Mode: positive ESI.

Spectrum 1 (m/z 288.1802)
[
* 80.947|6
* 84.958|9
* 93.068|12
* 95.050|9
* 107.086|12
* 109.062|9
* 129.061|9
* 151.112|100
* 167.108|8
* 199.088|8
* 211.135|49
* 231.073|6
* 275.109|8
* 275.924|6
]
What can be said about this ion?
Ion formula probably C14H26NO5+. Retention 4.2 min.
Chance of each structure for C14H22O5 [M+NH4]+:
  CC(=O)OC1CCC2(C)OC(=O)CCC2OC1(C)C, p=4%
  CC(=O)OCC1(C)OC2CC1CCC2(C)OC(C)=O, p=4%
  CC(=O)OCC1CC2COCC2CC1COC(C)=O, p=3%
  something else, p=89%
Annotated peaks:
  m/z 107.086 C8H11+
  m/z 151.112 C10H15O+

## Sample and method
Organism or sample type: Homo sapiens
Instrument: maXis impact HD
Method: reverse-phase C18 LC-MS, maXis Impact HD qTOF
Extract: 90% ethanol-water
Material: stool (fecal swab)
Dataset: American Gut Phase 1 - Metabolomics
Keywords: human, stool, fecal, metabolome
